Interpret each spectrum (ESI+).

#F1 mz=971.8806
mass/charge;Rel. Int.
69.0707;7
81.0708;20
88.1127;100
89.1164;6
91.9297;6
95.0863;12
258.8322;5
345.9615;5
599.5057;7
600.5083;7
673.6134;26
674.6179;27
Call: Tentative composition C62H116NO6+. The selected precursor is its M+1 isotope peak. Estimated probability 0.89. RT 17.2 min.

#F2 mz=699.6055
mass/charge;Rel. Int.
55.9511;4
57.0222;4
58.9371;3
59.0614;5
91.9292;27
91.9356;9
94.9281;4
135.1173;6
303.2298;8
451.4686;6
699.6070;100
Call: Tentative composition C47H80NaO2+. A better scan would help confirm this. RT 17.2 min.

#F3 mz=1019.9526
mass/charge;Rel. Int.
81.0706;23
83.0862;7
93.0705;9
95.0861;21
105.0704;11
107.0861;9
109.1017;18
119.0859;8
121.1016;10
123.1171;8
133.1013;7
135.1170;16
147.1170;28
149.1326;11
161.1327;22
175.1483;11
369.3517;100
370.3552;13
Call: By mass alone: 109.1017 C8H13+, 107.0861 C8H11+, 105.0704 C8H9+, 95.0861 C7H11+, 93.0705 C7H9+, 83.0862 C6H11+, 81.0706 C6H9+. RT 17.2 min.

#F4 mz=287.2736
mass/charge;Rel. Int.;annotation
59.0613;22;
81.0706;24;C6H9+
83.0862;12;C6H11+
91.9299;20;
93.0705;16;C7H9+
95.0861;32;C7H11+
107.0859;17;C8H11+
109.1017;20;C8H13+
113.0601;83;
119.0860;12;C9H11+
121.1016;16;C9H13+
129.0184;26;
133.1013;25;C10H13+
135.1169;27;C10H15+
147.1168;24;C11H15+
161.1326;25;C12H17+
175.1483;27;C13H19+
287.2736;100;C21H35+ (precursor)
Call: The ion is C21H35+. Estimated probability 0.99. RT 17.2 min.

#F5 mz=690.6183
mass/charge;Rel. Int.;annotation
69.0707;4;
81.0706;17;C6H9+
91.9327;17;
93.0706;4;C7H9+
95.0860;18;C7H11+
107.0859;4;
109.1018;15;C8H13+
121.1013;5;C9H13+
123.1176;4;C9H15+
133.1016;4;C10H13+
135.1170;13;C10H15+
147.1168;28;C11H15+
149.1330;5;C11H17+
161.1323;19;
175.1481;5;
215.1796;4;
369.3518;100;
370.3563;14;
Call: Tentative composition C45H81NNaO2+. This ion alone may not settle the call. Estimated probability 0.89. RT 17.2 min.

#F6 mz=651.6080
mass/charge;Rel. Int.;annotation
59.0612;4;
67.0550;5;C5H7+
79.0550;4;
81.0706;100;C6H9+
91.9312;4;
93.0705;10;C7H9+
95.0861;15;C7H11+
97.1016;5;C7H13+
107.0860;10;C8H11+
109.1015;12;C8H13+
123.1172;5;C9H15+
133.1015;4;C10H13+
161.1319;8;C12H17+
175.1481;5;C13H19+
363.3250;29;C24H43O2+
369.3519;25;C27H45+
375.3248;4;
651.6069;13;C45H79O2+ (precursor)
Call: Tentatively the lipid CE 18:1 (C45H78O2, [M+H]+). Estimated probability 0.58. RT 17.2 min.

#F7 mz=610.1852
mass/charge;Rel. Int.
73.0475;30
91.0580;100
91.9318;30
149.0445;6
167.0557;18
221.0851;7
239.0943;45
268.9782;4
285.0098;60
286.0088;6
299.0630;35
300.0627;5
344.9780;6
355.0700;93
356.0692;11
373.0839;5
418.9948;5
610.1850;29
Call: Likely siloxane background ion. Estimated probability 0.95. RT 17.3 min.

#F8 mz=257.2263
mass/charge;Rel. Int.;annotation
59.0612;44;
67.0550;7;C5H7+
81.0705;14;C6H9+
93.0706;8;C7H9+
95.0862;20;C7H11+
106.0657;8;
107.0860;7;C8H11+
109.1017;13;C8H13+
121.1014;10;C9H13+
133.1014;9;C10H13+
135.1171;17;C10H15+
147.1169;16;C11H15+
149.1327;9;C11H17+
161.1326;19;C12H17+ (C7H12 lost)
175.1481;15;C13H19+ (C6H10 lost)
198.1855;41;
201.1635;10;C15H21+ (C4H8 lost)
257.2263;100;C19H29+ (precursor)
Call: The ion is C19H29+. Estimated probability 0.97. RT 17.3 min.
Ranked candidates: CC12C=CCC1C1CC=C3CCCCC3(C)C1CC2 as [M+H]+: 0.21; Androstenol, CC12C=CCC1C1CCC3CC(O)CCC3(C)C1CC2 as [M+H-H2O]+: 0.07; Androstane-3,17-diol, CC12CCC3C(CCC4CC(O)CCC43C)C1CCC2O as [M+H-2H2O]+: 0.06; CC12CCCC=C1CCC1C2CCC2(C)C(O)CCC12 as [M+H-H2O]+: 0.04; something else: 0.62

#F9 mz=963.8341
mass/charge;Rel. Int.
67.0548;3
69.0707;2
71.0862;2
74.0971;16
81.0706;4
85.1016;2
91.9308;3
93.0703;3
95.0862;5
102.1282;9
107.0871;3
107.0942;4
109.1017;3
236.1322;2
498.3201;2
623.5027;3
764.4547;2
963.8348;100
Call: Tentative composition C61H112NaO6+. RT 17.3 min.

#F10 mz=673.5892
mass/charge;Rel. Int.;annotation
81.0707;2;C6H9+
87.9562;1;
88.0470;1;
91.9323;11;
95.0859;2;C7H11+
107.0863;2;C8H11+
109.1015;2;C8H13+
123.1167;1;C9H15+
147.1166;2;
161.1328;2;C12H17+
305.2451;13;C18H34NaO2+
395.7789;2;
455.4916;1;
557.7391;1;
584.1053;1;
673.5892;100;C45H78NaO2+ (precursor)
Call: Ion C45H78NaO2+, likely [M+Na]+ of C45H78O2; structure open. Estimated probability 0.91. RT 17.3 min.

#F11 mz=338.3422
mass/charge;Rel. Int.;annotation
57.0708;24;C4H9+
59.0613;98;
60.0816;26;C3H10N+
67.0550;6;C5H7+
69.0707;27;C5H9+
81.0707;17;C6H9+
83.0863;18;C6H11+
85.1013;8;C6H13+
91.9325;20;
95.0862;10;C7H11+
97.1018;27;C7H13+
103.0757;6;
107.0860;7;C8H11+
109.1015;9;C8H13+
114.0921;7;C6H12NO+
303.3057;7;C22H39+ (H2O + NH3 lost)
321.3142;8;C22H41O+ (NH3 lost)
338.3419;100;C22H44NO+ (precursor)
Call: Ion C22H44NO+, likely [M+H]+ of C22H43NO; structure open. Estimated probability 0.80. RT 17.3 min.

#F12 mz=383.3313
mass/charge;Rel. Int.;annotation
59.0499;8;C3H7O+
59.0613;20;
69.0707;8;C5H9+
81.0706;33;C6H9+
83.0862;8;C6H11+
87.0445;4;
91.9289;12;
91.9351;4;
95.0862;14;C7H11+
103.0759;26;
107.0862;3;C8H11+
109.1018;14;C8H13+
121.1013;4;C9H13+
123.1171;4;C9H15+
135.1172;9;C10H15+
147.1172;9;C11H15+
161.1327;9;C12H17+
383.3292;100;C27H43O+ (precursor)
Call: Tentative composition C27H43O+. A better scan would help confirm this. Estimated probability 0.81. RT 17.3 min.

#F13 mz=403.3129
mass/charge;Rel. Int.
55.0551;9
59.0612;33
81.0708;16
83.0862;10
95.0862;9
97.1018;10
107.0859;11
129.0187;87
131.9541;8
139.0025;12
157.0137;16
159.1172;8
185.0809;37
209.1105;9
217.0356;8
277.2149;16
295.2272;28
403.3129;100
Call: By mass alone: 97.1018 C7H13+, 95.0862 C7H11+, 83.0862 C6H11+, 81.0708 C6H9+, 59.0612 C2H7N2+, 55.0551 C4H7+. RT 17.4 min.

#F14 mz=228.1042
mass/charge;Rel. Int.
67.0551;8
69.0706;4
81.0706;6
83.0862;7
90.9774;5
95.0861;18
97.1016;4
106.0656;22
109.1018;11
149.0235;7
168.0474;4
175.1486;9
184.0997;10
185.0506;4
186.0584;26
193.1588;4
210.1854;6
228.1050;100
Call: Formula candidates: C11H18NO2S+ 0.22. Precursor loses C3H6 to 186.0584. By mass alone: 109.1018 C8H13+, 106.0656 C7H8N+, 97.1016 C7H13+, 95.0861 C7H11+, 83.0862 C6H11+, 81.0706 C6H9+, 69.0706 C5H9+, 67.0551 C5H7+. RT 17.4 min.

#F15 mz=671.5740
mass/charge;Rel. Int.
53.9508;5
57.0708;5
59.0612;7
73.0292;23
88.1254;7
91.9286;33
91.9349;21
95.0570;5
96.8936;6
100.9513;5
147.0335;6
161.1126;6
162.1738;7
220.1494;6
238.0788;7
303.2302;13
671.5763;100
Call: Tentative composition C45H76NaO2+. A better scan would help confirm this. RT 17.4 min.

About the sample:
Organism: Homo sapiens
Instrument: Q-Exactive
Preparation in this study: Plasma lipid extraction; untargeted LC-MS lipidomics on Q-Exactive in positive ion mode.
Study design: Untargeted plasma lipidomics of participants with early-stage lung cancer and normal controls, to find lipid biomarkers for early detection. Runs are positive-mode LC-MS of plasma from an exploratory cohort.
Method: positive mode LC-MS, Q-Exactive
Clinical group: early-stage lung cancer
Material: plasma
Project: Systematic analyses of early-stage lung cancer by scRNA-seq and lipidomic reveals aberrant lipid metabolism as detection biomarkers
